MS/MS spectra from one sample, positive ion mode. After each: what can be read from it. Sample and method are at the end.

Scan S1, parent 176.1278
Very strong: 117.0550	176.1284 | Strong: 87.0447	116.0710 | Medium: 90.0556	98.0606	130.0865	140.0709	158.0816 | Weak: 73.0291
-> Likely formula C8H18NO3 ([M]+, ion C8H18NO3+). Eluted at 1.7 min.
Assigned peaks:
- 73.0291 C3H5O2+
- 87.0447 C4H7O2+
- 90.0556 C3H8NO2+
- 98.0606 C5H8NO+
- 116.0710 C5H10NO2+
- 117.0550 C5H9O3+
- 130.0865 C6H12NO2+
- 176.1284 C8H18NO3+ (precursor)

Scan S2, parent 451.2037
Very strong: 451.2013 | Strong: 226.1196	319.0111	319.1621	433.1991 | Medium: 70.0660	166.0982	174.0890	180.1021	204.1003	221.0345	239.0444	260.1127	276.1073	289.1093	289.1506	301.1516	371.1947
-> Mass differences fit C5H8O4 to 319.1621. Small ions: 166.0982 C8H12N3O+, 70.0660 C4H8N+. Commonly read as 70.0660 (proline immonium), though other structures fit. Eluted at 1.6 min.

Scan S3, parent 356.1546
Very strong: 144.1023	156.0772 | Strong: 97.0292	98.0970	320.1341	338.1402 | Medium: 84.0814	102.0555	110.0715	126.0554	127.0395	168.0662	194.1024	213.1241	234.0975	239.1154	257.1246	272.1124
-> Best ion formula, uncertain: C13H26NO10+. This ion alone may not settle the call. Eluted at 1.6 min.
Assigned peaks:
- 84.0814 C5H10N+
- 97.0292 C5H5O2+
- 98.0970 C6H12N+
- 102.0555 C4H8NO2+
- 126.0554 C6H8NO2+
- 127.0395 C6H7O3+
- 144.1023 C7H14NO2+
- 168.0662 C8H10NO3+
- 194.1024 C7H16NO5+
- 234.0975 C9H16NO6+
- 239.1154 C12H17NO4+•
- 257.1246 C9H21O8+

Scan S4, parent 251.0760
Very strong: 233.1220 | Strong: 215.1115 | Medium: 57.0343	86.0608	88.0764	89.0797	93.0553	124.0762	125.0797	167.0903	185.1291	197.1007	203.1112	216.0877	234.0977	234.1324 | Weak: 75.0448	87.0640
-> Small ions: 124.0762 C7H10NO+, 93.0553 C3H9O3+, 88.0764 C4H10NO+, 86.0608 C4H8NO+. Eluted at 1.6 min.

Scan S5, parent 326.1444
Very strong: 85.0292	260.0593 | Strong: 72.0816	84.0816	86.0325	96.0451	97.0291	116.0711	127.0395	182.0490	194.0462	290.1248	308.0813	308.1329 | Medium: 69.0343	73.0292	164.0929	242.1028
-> Likely formula C12H23NO9 ([M+H]+, ion C12H24NO9+). Eluted at 1.6 min.
Assigned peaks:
- 69.0343 C4H5O+
- 72.0816 C4H10N+
- 73.0292 C3H5O2+
- 84.0816 C5H10N+
- 85.0292 C4H5O2+
- 96.0451 C5H6NO+
- 97.0291 C5H5O2+
- 116.0711 C5H10NO2+
- 127.0395 C6H7O3+
- 164.0929 C6H14NO4+
- 194.0462 C9H8NO4+
- 242.1028 C11H16NO5+
- 290.1248 C12H20NO7+

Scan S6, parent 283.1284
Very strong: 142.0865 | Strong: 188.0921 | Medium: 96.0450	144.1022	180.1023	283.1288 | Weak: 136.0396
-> Best ion formula, uncertain: C13H19N2O5+. Eluted at 1.7 min.
Assigned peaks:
- 96.0450 C5H6NO+
- 136.0396 C7H6NO2+
- 142.0865 C7H12NO2+
- 144.1022 C7H14NO2+
- 180.1023 C10H14NO2+
- 188.0921 C8H14NO4+
- 283.1288 C13H19N2O5+ (precursor)

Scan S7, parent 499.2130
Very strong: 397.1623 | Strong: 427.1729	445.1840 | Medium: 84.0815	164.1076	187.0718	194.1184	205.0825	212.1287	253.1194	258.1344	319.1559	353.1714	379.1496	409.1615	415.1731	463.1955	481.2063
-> Likely formula C19H34N2O13 ([M+H]+, ion C19H35N2O13+). Eluted at 1.6 min.
Assigned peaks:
- 84.0815 C5H10N+
- 164.1076 C10H14NO+
- 187.0718 C7H11N2O4+
- 194.1184 C11H16NO2+
- 205.0825 C7H13N2O5+
- 212.1287 C11H18NO3+
- 253.1194 C12H17N2O4+
- 258.1344 C12H20NO5+
- 319.1559 C18H23O5+
- 353.1714 C17H25N2O6+
- 397.1623 C18H25N2O8+
- 409.1615 C19H25N2O8+
- 415.1731 C18H27N2O9+
- 427.1729 C19H27N2O9+
- 445.1840 C19H29N2O10+
- 463.1955 C19H31N2O11+
- 481.2063 C19H33N2O12+

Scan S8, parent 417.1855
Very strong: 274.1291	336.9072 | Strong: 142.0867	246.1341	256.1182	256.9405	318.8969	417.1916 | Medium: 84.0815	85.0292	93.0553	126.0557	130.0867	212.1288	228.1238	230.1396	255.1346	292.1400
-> Mass differences fit C6H10O5 to 255.1346. Small ions: 142.0867 C7H12NO2+, 130.0867 C6H12NO2+, 126.0557 C6H8NO2+, 93.0553 C3H9O3+, 85.0292 C4H5O2+, 84.0815 C5H10N+. Eluted at 1.6 min.

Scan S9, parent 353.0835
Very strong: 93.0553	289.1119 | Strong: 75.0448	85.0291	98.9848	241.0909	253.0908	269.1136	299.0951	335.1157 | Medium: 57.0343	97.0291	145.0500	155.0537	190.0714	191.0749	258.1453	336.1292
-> Best ion formula, uncertain: C14H18NaO9+. Eluted at 1.6 min.

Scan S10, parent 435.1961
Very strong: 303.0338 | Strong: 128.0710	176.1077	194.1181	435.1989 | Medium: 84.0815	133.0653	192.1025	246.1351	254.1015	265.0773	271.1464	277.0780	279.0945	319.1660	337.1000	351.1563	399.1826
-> Best ion formula, uncertain: C18H31N2O10+. This ion alone may not settle the call. Eluted at 1.6 min.
Assigned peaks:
- 84.0815 C5H10N+
- 128.0710 C6H10NO2+
- 133.0653 C9H9O+
- 176.1077 C11H14NO+
- 192.1025 C11H14NO2+
- 194.1181 C11H16NO2+
- 246.1351 C11H20NO5+
- 319.1660 C17H23N2O4+
- 351.1563 C17H23N2O6+
- 435.1989 C18H31N2O10+ (precursor)

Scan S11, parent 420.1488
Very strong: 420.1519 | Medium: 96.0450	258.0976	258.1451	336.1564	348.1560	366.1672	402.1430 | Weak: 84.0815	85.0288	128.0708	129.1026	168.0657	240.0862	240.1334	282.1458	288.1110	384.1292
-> Mass differences fit 2 H2O to 384.1292, C6H10O5 to 258.0976, C12H20O10 to 96.0450. Small ions: 129.1026 C6H13N2O+, 128.0708 C6H10NO2+, 96.0450 C5H6NO+, 85.0288 C4H5O2+, 84.0815 C5H10N+. Eluted at 1.6 min.

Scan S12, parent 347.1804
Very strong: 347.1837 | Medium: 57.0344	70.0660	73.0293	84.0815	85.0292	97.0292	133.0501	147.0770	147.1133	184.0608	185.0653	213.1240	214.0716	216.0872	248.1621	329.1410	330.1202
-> Small ions: 147.1133 C6H15N2O2+, 147.0770 C5H11N2O3+, 133.0501 C5H9O4+, 97.0292 C5H5O2+, 85.0292 C4H5O2+, 84.0815 C5H10N+. Commonly read as 84.0815 (lysine or pipecolate immonium), though other structures fit. Eluted at 1.6 min.

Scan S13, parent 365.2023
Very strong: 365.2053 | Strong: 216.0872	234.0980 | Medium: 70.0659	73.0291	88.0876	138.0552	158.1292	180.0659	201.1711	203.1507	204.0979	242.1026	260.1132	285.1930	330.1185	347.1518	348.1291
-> Mass differences fit C6H10O5 to 203.1507. Small ions: 158.1292 C7H16N3O+, 138.0552 C7H8NO2+, 88.0876 C3H10N3+, 73.0291 C3H5O2+, 70.0659 C4H8N+. Commonly read as 70.0659 (proline immonium), though other structures fit. Eluted at 1.6 min.

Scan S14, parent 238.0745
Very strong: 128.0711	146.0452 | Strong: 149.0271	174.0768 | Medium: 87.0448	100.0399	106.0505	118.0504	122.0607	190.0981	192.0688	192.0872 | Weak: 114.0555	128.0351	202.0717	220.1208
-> Likely formula C8H15NO5S ([M+H]+, ion C8H16NO5S+). Class: Carboxylic acids and derivatives. Eluted at 1.6 min.
Assigned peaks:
- 87.0448 C4H7O2+
- 100.0399 C4H6NO2+
- 106.0505 C3H8NO3+
- 114.0555 C5H8NO2+
- 118.0504 C4H8NO3+
- 122.0607 C7H8NO+
- 128.0351 C5H6NO3+
- 128.0711 C6H10NO2+
- 146.0452 C5H8NO4+
- 149.0271 C5H9O3S+
- 174.0768 C7H12NO4+
- 192.0688 C7H14NO3S+
- 192.0872 C7H14NO5+
- 202.0717 C8H12NO5+

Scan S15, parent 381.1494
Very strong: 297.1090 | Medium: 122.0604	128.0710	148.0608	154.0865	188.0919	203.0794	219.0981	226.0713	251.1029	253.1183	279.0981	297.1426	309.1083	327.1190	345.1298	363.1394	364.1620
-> Mass differences fit 2 H2O to 345.1298, 3 H2O to 327.1190, C6H10O5 to 219.0981. Small ions: 154.0865 C8H12NO2+, 128.0710 C6H10NO2+, 122.0604 C7H8NO+. Eluted at 1.7 min.

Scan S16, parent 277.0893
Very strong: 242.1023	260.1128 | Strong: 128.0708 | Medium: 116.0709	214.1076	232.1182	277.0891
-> The ion is C9H18NaO8+. This ion alone may not settle the call. Some main peaks are unassigned, so the spectrum may be mixed. Eluted at 1.6 min.

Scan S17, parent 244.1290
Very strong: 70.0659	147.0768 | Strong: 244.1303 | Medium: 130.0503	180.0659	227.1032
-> [M+H]+ of C10H17N3O4; probably Pro-Gln, NC(=O)CCC(NC(=O)C1CCCN1)C(=O)O or a near isomer. Class: Carboxylic acids and derivatives. Eluted at 1.6 min.
Assigned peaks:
- 70.0659 C4H8N+
- 130.0503 C5H8NO3+
- 147.0768 C5H11N2O3+
- 180.0659 C9H10NO3+
- 227.1032 C10H15N2O4+
- 244.1303 C10H18N3O4+ (precursor)
Chance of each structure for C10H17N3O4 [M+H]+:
- Pro-Gln, NC(=O)CCC(NC(=O)C1CCCN1)C(=O)O (0.83)
- other (0.17)

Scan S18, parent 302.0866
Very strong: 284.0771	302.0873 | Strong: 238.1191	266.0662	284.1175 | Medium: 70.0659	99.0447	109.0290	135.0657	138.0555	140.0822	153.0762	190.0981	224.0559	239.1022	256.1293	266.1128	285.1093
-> Likely formula C12H15NO8 ([M+H]+, ion C12H16NO8+). Eluted at 1.6 min.
Assigned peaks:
- 70.0659 C4H8N+
- 99.0447 C5H7O2+
- 109.0290 C6H5O2+
- 135.0657 C5H11O4+
- 138.0555 C7H8NO2+
- 224.0559 C10H10NO5+
- 266.0662 C12H12NO6+
- 284.0771 C12H14NO7+
- 302.0873 C12H16NO8+ (precursor)

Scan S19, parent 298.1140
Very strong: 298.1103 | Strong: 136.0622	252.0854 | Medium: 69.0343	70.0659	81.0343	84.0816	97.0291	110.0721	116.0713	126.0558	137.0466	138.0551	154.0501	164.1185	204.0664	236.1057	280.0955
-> Mass differences fit C6H10O5 to 136.0622. Small ions: 137.0466 C5H5N4O+, 136.0622 C5H6N5+, 116.0713 C5H10NO2+, 110.0721 C5H8N3+, 97.0291 C5H5O2+, 84.0816 C5H10N+, 81.0343 C5H5O+, 70.0659 C4H8N+. Commonly read as 136.0622 (protonated adenine), 110.0721 (histidine immonium), 84.0816 (lysine or pipecolate immonium), though other structures fit. Eluted at 1.6 min.

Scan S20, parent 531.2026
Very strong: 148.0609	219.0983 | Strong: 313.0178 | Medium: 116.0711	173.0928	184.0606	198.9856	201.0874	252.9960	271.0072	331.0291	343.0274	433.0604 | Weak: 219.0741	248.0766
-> Best ion formula, uncertain: C19H35N2O15+. Eluted at 1.6 min.
Assigned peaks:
- 116.0711 C5H10NO2+
- 148.0609 C5H10NO4+
- 173.0928 C7H13N2O3+
- 184.0606 C8H10NO4+
- 201.0874 C8H13N2O4+
- 219.0983 C8H15N2O5+
- 248.0766 C9H14NO7+
- 343.0274 C8H11N2O13+

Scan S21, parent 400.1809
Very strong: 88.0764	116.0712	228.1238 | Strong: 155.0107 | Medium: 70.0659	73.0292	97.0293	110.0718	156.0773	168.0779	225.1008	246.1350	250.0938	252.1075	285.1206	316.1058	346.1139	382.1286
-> Best ion formula, uncertain: C15H30NO11+. Eluted at 1.6 min.
Assigned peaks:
- 70.0659 C4H8N+
- 73.0292 C3H5O2+
- 88.0764 C4H10NO+
- 97.0293 C5H5O2+
- 116.0712 C5H10NO2+
- 246.1350 C11H20NO5+
- 250.0938 C9H16NO7+

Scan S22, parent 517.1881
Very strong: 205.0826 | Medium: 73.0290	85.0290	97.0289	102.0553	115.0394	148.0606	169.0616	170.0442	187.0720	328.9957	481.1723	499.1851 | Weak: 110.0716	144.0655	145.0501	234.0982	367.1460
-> Small ions: 169.0616 C7H9N2O3+, 115.0394 C5H7O3+, 102.0553 C4H8NO2+, 97.0289 C5H5O2+, 85.0290 C4H5O2+, 73.0290 C3H5O2+. Eluted at 1.6 min.

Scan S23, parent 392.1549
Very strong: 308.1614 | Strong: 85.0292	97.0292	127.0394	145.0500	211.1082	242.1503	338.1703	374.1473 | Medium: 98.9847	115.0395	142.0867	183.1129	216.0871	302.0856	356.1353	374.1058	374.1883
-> Best ion formula, uncertain: C16H26NO10+. Eluted at 1.6 min.

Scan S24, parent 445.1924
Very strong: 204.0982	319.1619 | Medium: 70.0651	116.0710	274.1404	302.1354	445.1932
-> Likely formula C18H28N4O9 ([M+H]+, ion C18H29N4O9+). Eluted at 1.7 min.
Assigned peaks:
- 70.0651 C4H8N+
- 116.0710 C5H10NO2+
- 204.0982 C7H14N3O4+
- 274.1404 C11H20N3O5+
- 302.1354 C12H20N3O6+
- 319.1619 C12H23N4O6+
- 445.1932 C18H29N4O9+ (precursor)

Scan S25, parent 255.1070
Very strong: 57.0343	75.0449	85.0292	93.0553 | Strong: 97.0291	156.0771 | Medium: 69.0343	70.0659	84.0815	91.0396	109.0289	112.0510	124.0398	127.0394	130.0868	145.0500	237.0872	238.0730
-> Mass differences fit C6H10O5 to 93.0553, C6H12O6 to 75.0449. Small ions: 156.0771 C6H10N3O2+, 130.0868 C6H12NO2+, 127.0394 C6H7O3+, 112.0510 C4H6N3O+, 109.0289 C6H5O2+, 97.0291 C5H5O2+, 93.0553 C3H9O3+, 91.0396 C3H7O3+, 85.0292 C4H5O2+, 75.0449 C3H7O2+, 70.0659 C4H8N+, 69.0343 C4H5O+. Eluted at 1.6 min.

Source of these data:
Source given for the study: cereal vinegar sediment (food)
MS platform: Q Exactive HF-X
Study design: Untargeted LC-MS/MS profiling of the metabolite composition of cereal vinegar sediment, a precipitate from traditional grain vinegar. Runs are replicate extracts of the same sediment in positive mode; the hepatoprotective mouse study is not part of these runs.
Material: cereal vinegar sediment
Extract: 80% methanol
Method: positive mode, HSS T3, Q Exactive HF-X
Data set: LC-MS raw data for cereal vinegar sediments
Tags: cereal vinegar sediment, LC-MS
